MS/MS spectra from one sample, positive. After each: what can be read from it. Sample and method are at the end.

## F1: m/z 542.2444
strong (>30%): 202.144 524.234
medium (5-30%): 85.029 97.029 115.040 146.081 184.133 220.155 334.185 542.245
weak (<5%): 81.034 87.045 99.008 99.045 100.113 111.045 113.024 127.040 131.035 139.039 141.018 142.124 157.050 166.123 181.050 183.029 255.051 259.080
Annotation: C22H40NO14+; most likely C22H39NO14 as [M+H]+. No structure assigned. Class: Organooxygen compounds. Elutes at 1.4 min.
Fragment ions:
- 85.029 C4H5O2+
- 97.029 C5H5O2+
- 111.045 C6H7O2+
- 115.040 C5H7O3+
- 131.035 C5H7O4+
- 146.081 C6H12NO3+
- 157.050 C7H9O4+
- 184.133 C10H18NO2+
- 202.144 C10H20NO3+
- 220.155 C10H22NO4+
- 334.185 C15H28NO7+
- 524.234 C22H38NO13+ loss of H2O
- 542.245 precursor

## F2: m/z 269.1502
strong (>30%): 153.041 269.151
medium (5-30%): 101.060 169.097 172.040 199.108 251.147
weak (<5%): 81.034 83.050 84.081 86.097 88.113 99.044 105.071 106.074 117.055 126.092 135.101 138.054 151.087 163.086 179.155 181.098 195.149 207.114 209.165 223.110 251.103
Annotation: Best ion formula, uncertain: C13H21N2O4+. Another ion of the same compound would help confirm this. Elutes at 1.4 min.

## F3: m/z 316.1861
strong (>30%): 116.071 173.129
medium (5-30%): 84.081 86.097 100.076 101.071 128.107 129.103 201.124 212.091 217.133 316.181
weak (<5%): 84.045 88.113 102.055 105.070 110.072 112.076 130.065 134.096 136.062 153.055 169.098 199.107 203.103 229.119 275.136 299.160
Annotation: [M+H]+ of C14H25N3O5; a weak lead is Val-Thr-Pro, CC(C)C(N)C(=O)NC(C(=O)N1CCCC1C(=O)O)C(C)O or something close to it. Class: Carboxylic acids and derivatives. Elutes at 1.5 min.
Possible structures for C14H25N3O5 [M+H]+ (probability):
- Thr-Val-Pro, CC(C)C(NC(=O)C(N)C(C)O)C(=O)N1CCCC1C(=O)O 29%
- Val-Thr-Pro, CC(C)C(N)C(=O)NC(C(=O)N1CCCC1C(=O)O)C(C)O 5%
- Leu-Ser-Pro, CC(C)CC(N)C(=O)NC(CO)C(=O)N1CCCC1C(=O)O 4%
- Ser-Leu-Pro, CC(C)CC(NC(=O)C(N)CO)C(=O)N1CCCC1C(=O)O 4%
- other 58%
Fragment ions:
- 84.081 C5H10N+
- 86.097 C5H12N+
- 100.076 C5H10NO+
- 101.071 C4H9N2O+
- 105.070 C8H9+
- 116.071 C5H10NO2+
- 128.107 C7H14NO+
- 129.103 C6H13N2O+
- 173.129 C8H17N2O2+
- 201.124 C9H17N2O3+

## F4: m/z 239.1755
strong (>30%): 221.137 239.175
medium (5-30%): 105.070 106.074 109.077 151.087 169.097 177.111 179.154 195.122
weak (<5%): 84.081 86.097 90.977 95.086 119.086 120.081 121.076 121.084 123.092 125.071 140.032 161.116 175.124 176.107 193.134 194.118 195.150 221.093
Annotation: C13H23N2O2+; most likely C13H22N2O2 as [M+H]+. No structure assigned. A better scan would help confirm this. Elutes at 1.5 min.
Fragment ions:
- 84.081 C5H10N+
- 105.070 C8H9+
- 109.077 C6H9N2+
- 123.092 C7H11N2+
- 151.087 C8H11N2O+ loss of C5H12O
- 169.097 C8H13N2O2+ loss of C5H10
- 176.107 C11H14NO+ loss of C2H9NO
- 179.154 C11H19N2+ loss of C2H4O2
- 193.134 C11H17N2O+ loss of C2H6O
- 239.175 precursor

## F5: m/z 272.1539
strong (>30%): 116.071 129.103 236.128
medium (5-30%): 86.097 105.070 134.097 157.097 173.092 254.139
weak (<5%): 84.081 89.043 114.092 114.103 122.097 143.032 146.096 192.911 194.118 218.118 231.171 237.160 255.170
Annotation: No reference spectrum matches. No formula scored well. Fragments with one fitting formula: 134.097 C9H12N+, 129.103 C6H13N2O+, 105.070 C8H9+, 86.097 C5H12N+. Elutes at 1.5 min.

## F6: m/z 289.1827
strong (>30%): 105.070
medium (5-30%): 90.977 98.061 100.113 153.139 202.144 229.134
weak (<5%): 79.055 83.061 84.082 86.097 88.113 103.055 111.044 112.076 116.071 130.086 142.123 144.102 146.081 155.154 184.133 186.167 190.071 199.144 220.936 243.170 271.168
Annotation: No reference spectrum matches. No formula scored well. Elutes at 1.6 min.

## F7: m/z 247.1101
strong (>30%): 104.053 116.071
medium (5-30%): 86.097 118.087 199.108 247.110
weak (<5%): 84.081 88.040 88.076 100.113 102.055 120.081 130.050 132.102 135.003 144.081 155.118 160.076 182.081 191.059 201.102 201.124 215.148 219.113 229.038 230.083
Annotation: Likely Methionylproline, CSCCC(N)C(=O)N1CCCC1C(=O)O or a close isomer (C10H18N2O3S, [M+H]+). Elutes at 1.6 min.
Possible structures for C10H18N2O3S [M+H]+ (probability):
- Methionylproline, CSCCC(N)C(=O)N1CCCC1C(=O)O 78%
- other 22%
Fragment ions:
- 86.097 C5H12N+
- 104.053 C4H10NS+
- 116.071 C5H10NO2+
- 118.087 C5H12NO2+
- 144.081 C10H10N+
- 160.076 C10H10NO+ loss of H9NO2S
- 199.108 C9H15N2O3+ loss of CH4S
- 247.110 precursor

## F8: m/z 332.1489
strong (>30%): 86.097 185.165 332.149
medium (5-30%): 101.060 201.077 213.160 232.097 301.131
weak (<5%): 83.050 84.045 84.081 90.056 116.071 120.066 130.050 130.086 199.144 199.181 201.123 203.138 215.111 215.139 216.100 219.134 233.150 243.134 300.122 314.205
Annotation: Best ion formula, uncertain: C18H22NO5+. Elutes at 1.6 min.
Fragment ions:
- 86.097 C5H12N+
- 101.060 C5H9O2+
- 130.086 C6H12NO2+
- 201.077 C9H13O5+
- 232.097 C13H14NO3+
- 301.131 C17H19NO4+•
- 332.149 precursor

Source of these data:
Organism or sample type: Mus musculus
Instrument: Q Exactive
Preparation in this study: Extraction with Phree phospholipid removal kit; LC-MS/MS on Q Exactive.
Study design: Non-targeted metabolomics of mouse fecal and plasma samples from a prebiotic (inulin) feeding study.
Material: feces
Treatment: inulin prebiotic
Extract: Phree phospholipid removal kit
Data set: Plasma and Fecal Samples
